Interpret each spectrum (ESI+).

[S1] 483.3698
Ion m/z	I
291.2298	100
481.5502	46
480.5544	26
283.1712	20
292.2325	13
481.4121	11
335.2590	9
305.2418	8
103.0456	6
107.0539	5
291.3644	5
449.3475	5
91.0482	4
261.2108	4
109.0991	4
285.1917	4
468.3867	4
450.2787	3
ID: Tentative composition C28H51O6+. Much of the strong signal is not assigned to this ion. Retention 1784 s.

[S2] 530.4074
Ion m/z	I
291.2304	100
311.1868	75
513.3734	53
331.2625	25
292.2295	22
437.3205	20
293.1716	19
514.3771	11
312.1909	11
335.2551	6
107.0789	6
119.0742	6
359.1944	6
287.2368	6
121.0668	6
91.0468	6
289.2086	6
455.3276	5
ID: Tentative composition C29H56NO7+. Retention 1661 s.

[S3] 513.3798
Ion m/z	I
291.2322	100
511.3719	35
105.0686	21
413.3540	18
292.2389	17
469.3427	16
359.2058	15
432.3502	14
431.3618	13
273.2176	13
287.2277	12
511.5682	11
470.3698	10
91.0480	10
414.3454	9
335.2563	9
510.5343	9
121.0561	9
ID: Tentative composition C29H53O7+. Another ion of the same compound would help confirm this. Retention 1691 s.
Assigned peaks: 105.0686 C8H9+; 291.2322 C19H31O2+; 335.2563 C21H35O3+; 359.2058 C18H31O7+

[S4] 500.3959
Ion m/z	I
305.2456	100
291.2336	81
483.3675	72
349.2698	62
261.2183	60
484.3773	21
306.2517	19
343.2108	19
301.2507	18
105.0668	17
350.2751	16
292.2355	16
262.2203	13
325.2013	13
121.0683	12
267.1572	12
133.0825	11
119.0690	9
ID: Neutral losses: NH3 to 483.3675. Small ions: 119.0690 C5H11O3+. Retention 1750 s.

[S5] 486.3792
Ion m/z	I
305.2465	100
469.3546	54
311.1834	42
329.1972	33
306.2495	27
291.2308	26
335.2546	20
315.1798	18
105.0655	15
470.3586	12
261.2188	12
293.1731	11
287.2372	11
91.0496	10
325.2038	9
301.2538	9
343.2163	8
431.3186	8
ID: Neutral losses: NH3 to 469.3546. Retention 1671 s.

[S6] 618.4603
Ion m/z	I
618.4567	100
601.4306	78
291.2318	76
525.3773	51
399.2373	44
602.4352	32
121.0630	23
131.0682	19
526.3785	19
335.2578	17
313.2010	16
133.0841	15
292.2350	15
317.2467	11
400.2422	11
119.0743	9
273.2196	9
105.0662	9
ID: Likely formula C33H60O9 ([M+NH4]+, ion C33H64NO9+). Retention 1670 s.
Assigned peaks: 273.2196 C19H29O+; 291.2318 C19H31O2+; 313.2010 C17H29O5+; 317.2467 C21H33O2+; 335.2578 C21H35O3+; 525.3773 C30H53O7+ loss of C3H11NO2; 601.4306 C33H61O9+ loss of NH3; 618.4567 C33H64NO9+ precursor

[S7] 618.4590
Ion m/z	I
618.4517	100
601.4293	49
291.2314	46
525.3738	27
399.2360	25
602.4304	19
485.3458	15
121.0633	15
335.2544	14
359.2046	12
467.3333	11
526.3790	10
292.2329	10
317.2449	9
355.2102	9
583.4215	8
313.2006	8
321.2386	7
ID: Tentative composition C33H64NO9+. Retention 1664 s.
Assigned peaks: 121.0633 C8H9O+; 291.2314 C19H31O2+; 313.2006 C17H29O5+; 317.2449 C21H33O2+; 359.2046 C18H31O7+; 485.3458 C27H49O7+; 525.3738 C30H53O7+ loss of C3H11NO2; 583.4215 C33H59O8+ loss of H2O + NH3; 601.4293 C33H61O9+ loss of NH3; 618.4517 C33H64NO9+ precursor

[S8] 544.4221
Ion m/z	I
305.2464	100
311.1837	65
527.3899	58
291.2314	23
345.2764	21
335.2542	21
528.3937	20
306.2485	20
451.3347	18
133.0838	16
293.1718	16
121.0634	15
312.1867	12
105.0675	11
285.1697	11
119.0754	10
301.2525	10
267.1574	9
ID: Tentative composition C30H58NO7+. Much of the strong signal is not assigned to this ion. Retention 1746 s.

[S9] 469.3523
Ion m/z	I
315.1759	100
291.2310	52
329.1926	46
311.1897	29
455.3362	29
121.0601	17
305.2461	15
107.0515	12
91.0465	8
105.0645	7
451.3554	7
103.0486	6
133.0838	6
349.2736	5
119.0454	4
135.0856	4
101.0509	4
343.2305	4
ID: Small ions: 105.0645 C3H9N2O2+, 103.0486 C3H7N2O2+. Retention 1673 s.

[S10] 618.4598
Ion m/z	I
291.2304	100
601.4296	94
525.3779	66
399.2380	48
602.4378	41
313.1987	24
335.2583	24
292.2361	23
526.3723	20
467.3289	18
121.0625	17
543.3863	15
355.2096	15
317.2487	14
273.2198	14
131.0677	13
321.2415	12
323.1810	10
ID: Likely formula C33H60O9 ([M+NH4]+, ion C33H64NO9+). Retention 1655 s.
Assigned peaks: 273.2198 C19H29O+; 291.2304 C19H31O2+; 317.2487 C21H33O2+; 321.2415 C20H33O3+; 335.2583 C21H35O3+; 525.3779 C30H53O7+ loss of C3H11NO2; 543.3863 C30H55O8+ loss of C3H9NO; 601.4296 C33H61O9+ loss of NH3

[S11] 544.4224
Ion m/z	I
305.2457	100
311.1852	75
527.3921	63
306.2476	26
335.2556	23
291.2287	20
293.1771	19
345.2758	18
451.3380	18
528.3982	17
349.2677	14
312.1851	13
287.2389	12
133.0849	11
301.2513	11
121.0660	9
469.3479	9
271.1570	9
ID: Likely formula C30H54O7 ([M+NH4]+, ion C30H58NO7+). Much of the strong signal is not assigned to this ion. Retention 1735 s.

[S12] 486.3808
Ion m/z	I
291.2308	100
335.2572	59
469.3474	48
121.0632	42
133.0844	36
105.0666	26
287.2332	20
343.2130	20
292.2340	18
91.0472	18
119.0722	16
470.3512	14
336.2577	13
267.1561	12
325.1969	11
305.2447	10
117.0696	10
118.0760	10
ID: Tentative composition C27H52NO6+. Much of the strong signal is not assigned to this ion. Retention 1702 s.

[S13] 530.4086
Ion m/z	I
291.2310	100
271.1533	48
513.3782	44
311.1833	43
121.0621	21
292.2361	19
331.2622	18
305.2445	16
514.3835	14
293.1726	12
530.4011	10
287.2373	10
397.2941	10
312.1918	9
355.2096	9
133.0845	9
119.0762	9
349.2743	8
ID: Tentative composition C29H56NO7+. Retention 1687 s.
Assigned peaks: 271.1533 C14H23O5+; 287.2373 C20H31O+; 291.2310 C19H31O2+; 397.2941 C23H41O5+; 513.3782 C29H53O7+ loss of NH3; 530.4011 C29H56NO7+ precursor

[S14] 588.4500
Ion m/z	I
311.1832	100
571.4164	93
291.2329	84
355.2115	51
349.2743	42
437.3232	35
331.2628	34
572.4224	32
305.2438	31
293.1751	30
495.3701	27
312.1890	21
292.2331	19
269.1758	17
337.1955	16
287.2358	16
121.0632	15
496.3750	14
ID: Tentative composition C32H62NO8+. Retention 1723 s.
Assigned peaks: 121.0632 C8H9O+; 269.1758 C15H25O4+; 287.2358 C20H31O+; 291.2329 C19H31O2+; 293.1751 C17H25O4+; 495.3701 C29H51O6+ loss of C3H11NO2; 571.4164 C32H59O8+ loss of NH3

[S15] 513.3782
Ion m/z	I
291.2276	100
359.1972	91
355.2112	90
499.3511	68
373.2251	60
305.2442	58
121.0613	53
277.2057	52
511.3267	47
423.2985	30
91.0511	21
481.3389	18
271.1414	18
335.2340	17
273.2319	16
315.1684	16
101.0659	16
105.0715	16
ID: Tentative composition C29H53O7+. Another ion of the same compound would help confirm this. Much of the strong signal is not assigned to this ion. Retention 1680 s.

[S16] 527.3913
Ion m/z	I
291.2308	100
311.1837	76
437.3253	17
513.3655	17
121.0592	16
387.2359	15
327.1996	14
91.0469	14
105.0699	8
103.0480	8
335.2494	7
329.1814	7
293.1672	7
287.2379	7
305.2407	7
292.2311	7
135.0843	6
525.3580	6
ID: Tentative composition C30H55O7+. Another ion of the same compound would help confirm this. Retention 1755 s.
Assigned peaks: 105.0699 C8H9+; 287.2379 C20H31O+; 291.2308 C19H31O2+; 311.1837 C17H27O5+; 387.2359 C20H35O7+; 437.3253 C26H45O5+ loss of C4H10O2

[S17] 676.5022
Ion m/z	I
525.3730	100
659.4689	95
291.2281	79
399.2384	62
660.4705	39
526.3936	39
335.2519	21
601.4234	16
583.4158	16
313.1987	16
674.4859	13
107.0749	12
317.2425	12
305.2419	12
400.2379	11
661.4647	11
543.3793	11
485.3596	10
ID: Tentative composition C36H70NO10+. Retention 1699 s.

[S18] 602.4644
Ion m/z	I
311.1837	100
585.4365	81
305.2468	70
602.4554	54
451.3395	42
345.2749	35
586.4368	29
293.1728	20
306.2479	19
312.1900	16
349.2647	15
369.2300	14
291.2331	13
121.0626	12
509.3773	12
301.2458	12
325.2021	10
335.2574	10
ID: Neutral losses: NH3 to 585.4365. Retention 1786 s.

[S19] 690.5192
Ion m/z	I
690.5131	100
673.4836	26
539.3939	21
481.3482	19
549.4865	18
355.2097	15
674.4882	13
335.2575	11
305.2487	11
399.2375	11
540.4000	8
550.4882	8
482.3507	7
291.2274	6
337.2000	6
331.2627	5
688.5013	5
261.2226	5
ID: Tentative composition C37H72NO10+. Retention 1768 s.
Assigned peaks: 261.2226 C18H29O+; 305.2487 C20H33O2+; 331.2627 C22H35O2+; 335.2575 C21H35O3+; 337.2000 C19H29O5+; 549.4865 C35H65O4+; 673.4836 C37H69O10+ loss of NH3; 690.5131 C37H72NO10+ precursor

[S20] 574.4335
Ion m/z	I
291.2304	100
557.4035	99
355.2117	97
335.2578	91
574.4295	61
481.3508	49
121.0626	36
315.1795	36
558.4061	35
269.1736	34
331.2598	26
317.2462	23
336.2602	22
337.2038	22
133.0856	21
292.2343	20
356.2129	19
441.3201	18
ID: Tentative composition C31H60NO8+. Retention 1678 s.
Assigned peaks: 269.1736 C15H25O4+; 291.2304 C19H31O2+; 315.1795 C16H27O6+; 441.3201 C25H45O6+; 481.3508 C28H49O6+ loss of C3H11NO2; 557.4035 C31H57O8+ loss of NH3; 574.4295 C31H60NO8+ precursor

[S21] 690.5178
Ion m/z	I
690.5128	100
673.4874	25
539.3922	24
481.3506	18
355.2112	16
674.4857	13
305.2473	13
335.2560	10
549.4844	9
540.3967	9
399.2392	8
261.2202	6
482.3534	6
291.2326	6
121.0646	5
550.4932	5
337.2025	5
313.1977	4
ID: Tentative composition C37H72NO10+. Retention 1773 s.
Assigned peaks: 121.0646 C8H9O+; 261.2202 C18H29O+; 291.2326 C19H31O2+; 305.2473 C20H33O2+; 335.2560 C21H35O3+; 337.2025 C19H29O5+; 355.2112 C19H31O6+; 549.4844 C35H65O4+; 673.4874 C37H69O10+ loss of NH3; 674.4857 C36H68NO10+ loss of CH4; 690.5128 C37H72NO10+ precursor

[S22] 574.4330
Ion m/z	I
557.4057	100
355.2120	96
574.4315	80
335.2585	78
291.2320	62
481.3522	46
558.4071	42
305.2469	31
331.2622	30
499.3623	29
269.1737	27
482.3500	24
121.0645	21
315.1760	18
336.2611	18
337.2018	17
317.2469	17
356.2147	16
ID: Tentative composition C31H60NO8+. Retention 1658 s.
Assigned peaks: 121.0645 C8H9O+; 269.1737 C15H25O4+; 291.2320 C19H31O2+; 305.2469 C20H33O2+; 481.3522 C28H49O6+ loss of C3H11NO2; 499.3623 C28H51O7+ loss of C3H9NO; 557.4057 C31H57O8+ loss of NH3; 574.4315 C31H60NO8+ precursor

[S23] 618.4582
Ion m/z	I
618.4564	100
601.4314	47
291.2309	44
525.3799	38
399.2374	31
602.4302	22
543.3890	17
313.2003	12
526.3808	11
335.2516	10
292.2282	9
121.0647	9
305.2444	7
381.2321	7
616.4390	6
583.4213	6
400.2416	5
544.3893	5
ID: Tentative composition C33H64NO9+. Retention 1646 s.
Assigned peaks: 121.0647 C8H9O+; 291.2309 C19H31O2+; 292.2282 C18H30NO2+; 305.2444 C20H33O2+; 313.2003 C17H29O5+; 525.3799 C30H53O7+ loss of C3H11NO2; 543.3890 C30H55O8+ loss of C3H9NO; 544.3893 C29H54NO8+ loss of C4H10O; 583.4213 C33H59O8+ loss of H2O + NH3; 601.4314 C33H61O9+ loss of NH3; 602.4302 C32H60NO9+ loss of CH4; 618.4564 C33H64NO9+ precursor

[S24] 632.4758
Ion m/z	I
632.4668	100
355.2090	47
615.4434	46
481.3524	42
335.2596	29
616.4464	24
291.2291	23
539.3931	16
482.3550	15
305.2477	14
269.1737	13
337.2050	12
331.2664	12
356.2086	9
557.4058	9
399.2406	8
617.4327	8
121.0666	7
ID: Tentative composition C34H66NO9+. Retention 1711 s.
Assigned peaks: 121.0666 C8H9O+; 269.1737 C15H25O4+; 291.2291 C19H31O2+; 305.2477 C20H33O2+; 331.2664 C22H35O2+; 335.2596 C21H35O3+; 539.3931 C31H55O7+ loss of C3H11NO2; 557.4058 C31H57O8+ loss of C3H9NO; 615.4434 C34H63O9+ loss of NH3; 616.4464 C33H62NO9+ loss of CH4; 632.4668 C34H66NO9+ precursor

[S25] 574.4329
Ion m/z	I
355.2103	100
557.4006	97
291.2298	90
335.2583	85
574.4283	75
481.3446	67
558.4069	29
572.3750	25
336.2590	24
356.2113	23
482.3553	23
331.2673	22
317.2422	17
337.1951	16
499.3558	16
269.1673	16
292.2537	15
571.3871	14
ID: Tentative composition C31H60NO8+. Much of the strong signal is not assigned to this ion. Retention 1650 s.

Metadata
Organisms in the study include: Salinispora, Pseudomonas stutzeri, Pseudomonas plecoglossicida, Bacillus velezensis
Instrument: micrOTOF-Q II
Preparation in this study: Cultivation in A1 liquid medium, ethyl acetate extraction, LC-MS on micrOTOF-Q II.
Extract: ethyl acetate
Medium: A1 liquid medium
Material: culture extract
Project: Dataset Creation from GNPS Molcular Networking - LOTE03
Repository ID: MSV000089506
